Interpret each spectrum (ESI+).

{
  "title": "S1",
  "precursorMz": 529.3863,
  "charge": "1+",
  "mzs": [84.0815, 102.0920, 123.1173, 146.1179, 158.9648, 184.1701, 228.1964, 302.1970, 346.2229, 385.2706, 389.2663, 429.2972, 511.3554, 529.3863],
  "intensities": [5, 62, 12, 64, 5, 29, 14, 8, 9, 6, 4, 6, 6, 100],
  "annotation": ["C5H10N+", "C5H12NO+", "C9H15+", "C7H16NO2+", "", "C11H22NO+", "C13H26NO2+", "C15H28NO5+", "C17H32NO6+ (C11H21NO lost)", "C20H37N2O5+ (C8H16O2 lost)", "C19H37N2O6+ (C9H16O lost)", "C22H41N2O6+ (C6H12O lost)", "", "precursor"]
}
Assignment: Ion C28H53N2O7+, likely [M+H]+ of C28H52N2O7; structure open. Confidence 0.90. Retention time: 51 s. Energy setting: 27.5.

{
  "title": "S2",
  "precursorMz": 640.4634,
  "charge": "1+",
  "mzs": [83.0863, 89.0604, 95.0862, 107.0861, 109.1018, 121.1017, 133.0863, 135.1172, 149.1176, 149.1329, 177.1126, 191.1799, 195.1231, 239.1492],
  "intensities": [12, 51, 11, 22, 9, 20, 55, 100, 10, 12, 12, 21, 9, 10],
  "annotation": ["C6H11+", "C4H9O2+", "C7H11+", "C8H11+", "C8H13+", "C9H13+", "C6H13O3+", "C10H15+", "C7H17O3+", "C11H17+", "C8H17O4+", "C14H23+", "C8H19O5+", "C10H23O6+"]
}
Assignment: Best ion formula, uncertain: C32H66NO11+. The call may need more than this one scan. Confidence 0.79. Retention time: 74 s. Energy setting: 27.5.

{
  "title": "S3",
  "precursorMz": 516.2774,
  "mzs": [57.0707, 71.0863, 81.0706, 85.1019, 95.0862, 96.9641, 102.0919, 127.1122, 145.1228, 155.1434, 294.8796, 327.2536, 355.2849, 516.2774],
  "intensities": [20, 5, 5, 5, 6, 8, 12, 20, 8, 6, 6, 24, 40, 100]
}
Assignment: Low-mass fragments fit 155.1434 C10H19O+, 145.1228 C8H17O2+, 127.1122 C8H15O+, 102.0919 C5H12NO+, 95.0862 C7H11+, 85.1019 C6H13+, 81.0706 C6H9+. Formula candidates: C20H42N3O12+ 0.43. The spectrum may be mixed. Retention time: 87 s. Energy setting: 27.5.

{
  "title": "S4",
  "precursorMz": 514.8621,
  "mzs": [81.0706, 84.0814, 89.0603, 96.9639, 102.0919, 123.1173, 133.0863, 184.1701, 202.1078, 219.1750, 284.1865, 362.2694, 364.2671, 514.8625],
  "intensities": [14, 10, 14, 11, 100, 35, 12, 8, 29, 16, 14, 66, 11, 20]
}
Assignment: Reads as multiply charged ion. This ion alone may not settle the call. Confidence 0.90. The spectrum may be mixed. Retention time: 89 s. Energy setting: 27.5.

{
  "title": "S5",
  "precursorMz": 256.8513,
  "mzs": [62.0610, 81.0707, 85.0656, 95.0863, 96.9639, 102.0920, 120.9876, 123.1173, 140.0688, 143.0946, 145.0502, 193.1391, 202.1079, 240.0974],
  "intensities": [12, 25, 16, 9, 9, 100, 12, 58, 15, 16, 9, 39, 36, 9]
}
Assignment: Unknown. The spectrum may be mixed. Retention time: 109 s. Energy setting: 27.5.

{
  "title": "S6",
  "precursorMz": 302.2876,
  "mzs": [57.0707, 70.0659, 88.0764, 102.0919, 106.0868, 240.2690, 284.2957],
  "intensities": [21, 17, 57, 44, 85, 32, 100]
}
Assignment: Low-mass fragments fit 102.0919 C5H12NO+, 88.0764 C4H10NO+. The spectrum may be mixed. Retention time: 112 s. Energy setting: 27.5.

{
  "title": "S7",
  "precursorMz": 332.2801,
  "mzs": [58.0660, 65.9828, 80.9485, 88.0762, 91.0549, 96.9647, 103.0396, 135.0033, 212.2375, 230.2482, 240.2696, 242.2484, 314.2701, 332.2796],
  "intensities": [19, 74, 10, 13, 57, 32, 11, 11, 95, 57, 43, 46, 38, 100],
  "annotation": ["C3H8N+", "", "", "C4H10NO+", "C7H7+", "", "C4H7O3+", "", "C14H30N+ (C4H8O4 lost)", "C14H32NO+ (C4H6O3 lost)", "C16H34N+ (C2H4O4 lost)", "C15H32NO+ (C3H6O3 lost)", "C18H36NO3+ (H2O lost)", "precursor"]
}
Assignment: Best ion formula, uncertain: C18H38NO4+. Confidence 0.81. Retention time: 122 s. Energy setting: 27.5.
Ranked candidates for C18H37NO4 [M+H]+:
  22% 1-dodecyl-2-(hydroxymethyl)piperidine-3,4,5-triol, CCCCCCCCCCCCN1CC(O)C(O)C(O)C1CO
  5% carboxymethyl-dodecyl-bis(2-hydroxyethyl)azanium, CCCCCCCCCCCC[N+](CCO)(CCO)CC(=O)[O-]
  73% none of these

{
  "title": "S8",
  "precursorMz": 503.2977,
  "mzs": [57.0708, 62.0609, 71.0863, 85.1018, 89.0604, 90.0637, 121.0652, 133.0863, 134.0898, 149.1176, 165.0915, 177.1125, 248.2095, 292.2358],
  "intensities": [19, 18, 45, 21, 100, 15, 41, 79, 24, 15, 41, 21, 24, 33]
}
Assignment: Low-mass fragments fit 165.0915 C10H13O2+, 149.1176 C7H17O3+, 133.0863 C6H13O3+, 121.0652 C8H9O+, 89.0604 C4H9O2+, 85.1018 C6H13+. Commonly read as 133.0863 (polyethylene glycol unit), 89.0604 (polyethylene glycol unit), though other structures fit. The spectrum may be mixed. Retention time: 151 s. Energy setting: 27.5.

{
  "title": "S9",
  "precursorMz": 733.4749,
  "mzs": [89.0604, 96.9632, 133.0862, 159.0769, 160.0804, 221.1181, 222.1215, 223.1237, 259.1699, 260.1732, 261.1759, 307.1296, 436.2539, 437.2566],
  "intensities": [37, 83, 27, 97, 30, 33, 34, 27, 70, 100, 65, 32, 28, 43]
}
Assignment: Low-mass fragments fit 159.0769 C6H11N2O3+, 133.0862 C6H13O3+, 89.0604 C4H9O2+. Commonly read as 133.0862 (polyethylene glycol unit), 89.0604 (polyethylene glycol unit), though other structures fit. Retention time: 181 s. Energy setting: 27.5.

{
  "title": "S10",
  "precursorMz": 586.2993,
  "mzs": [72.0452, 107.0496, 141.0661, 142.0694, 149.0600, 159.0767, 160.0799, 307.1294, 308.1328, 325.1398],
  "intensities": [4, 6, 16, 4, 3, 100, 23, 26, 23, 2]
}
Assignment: Low-mass fragments fit 159.0767 C6H11N2O3+, 141.0661 C6H9N2O2+, 107.0496 C7H7O+. The spectrum may be mixed. Retention time: 210 s. Energy setting: 27.5.

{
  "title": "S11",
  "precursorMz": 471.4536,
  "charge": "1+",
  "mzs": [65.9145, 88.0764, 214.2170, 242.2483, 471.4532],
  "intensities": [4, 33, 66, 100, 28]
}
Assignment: Formula candidates: C28H59N2O3+ 0.69. Top candidate: [M+H]+ of C28H58N2O3. Assuming C28H59N2O3+: assigned ions: 242.2483 C15H32NO+, 214.2170 C13H28NO+, 88.0764 C4H10NO+. Retention time: 228 s. Energy setting: 27.5.

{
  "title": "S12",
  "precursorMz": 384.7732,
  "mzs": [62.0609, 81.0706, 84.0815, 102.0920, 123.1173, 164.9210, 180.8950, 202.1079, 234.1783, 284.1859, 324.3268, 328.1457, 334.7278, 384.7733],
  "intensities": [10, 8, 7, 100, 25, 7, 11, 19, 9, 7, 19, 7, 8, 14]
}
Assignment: Low-mass fragments fit 123.1173 C9H15+, 102.0920 C5H12NO+. The spectrum may be mixed. Retention time: 256 s. Energy setting: 27.5.

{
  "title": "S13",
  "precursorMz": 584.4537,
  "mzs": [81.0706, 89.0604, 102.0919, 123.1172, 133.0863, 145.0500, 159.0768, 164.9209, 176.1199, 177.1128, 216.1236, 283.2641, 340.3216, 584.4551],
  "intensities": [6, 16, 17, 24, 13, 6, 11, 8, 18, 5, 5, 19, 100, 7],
  "annotation": ["C6H9+", "", "C5H12NO+", "C9H15+", "", "C6H9O4+", "", "", "C12H16O+•", "", "C10H18NO4+", "C18H35O2+", "C21H42NO2+", "precursor"]
}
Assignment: Ion C33H62NO7+, likely [M+H]+ of C33H61NO7; structure open. Likely class: Fatty Acyls. Confidence 0.86. Retention time: 329 s. Energy setting: 27.5.
Ranked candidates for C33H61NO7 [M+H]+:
  19% CCCCCCCCCCCCCCCC(=O)OCCN1C(C)(C)CC(OC(=O)CCC(=O)OCCO)CC1(C)C (in silico)
  81% none of these

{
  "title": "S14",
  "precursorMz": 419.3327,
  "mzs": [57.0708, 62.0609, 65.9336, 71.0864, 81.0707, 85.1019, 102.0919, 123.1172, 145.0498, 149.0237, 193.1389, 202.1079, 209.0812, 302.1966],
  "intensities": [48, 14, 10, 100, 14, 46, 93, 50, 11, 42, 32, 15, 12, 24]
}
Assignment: Reads as multiply charged ion. This ion alone may not settle the call. Confidence 0.90. The spectrum may be mixed. Retention time: 360 s. Energy setting: 27.5.

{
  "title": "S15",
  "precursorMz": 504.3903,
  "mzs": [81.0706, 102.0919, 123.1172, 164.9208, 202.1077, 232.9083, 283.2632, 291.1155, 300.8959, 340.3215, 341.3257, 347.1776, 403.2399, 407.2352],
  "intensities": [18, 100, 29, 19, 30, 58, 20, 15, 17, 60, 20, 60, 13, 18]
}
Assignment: Low-mass fragments fit 123.1172 C9H15+, 102.0919 C5H12NO+, 81.0706 C6H9+. The spectrum may be mixed. Retention time: 377 s. Energy setting: 27.5.

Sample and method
Species: Homo sapiens
Instrument: Thermo Q Exactive Orbitrap
Material: adipose tissue
Extract: acetonitrile phase (polar lipids)
Clinical group: healthy
Sample: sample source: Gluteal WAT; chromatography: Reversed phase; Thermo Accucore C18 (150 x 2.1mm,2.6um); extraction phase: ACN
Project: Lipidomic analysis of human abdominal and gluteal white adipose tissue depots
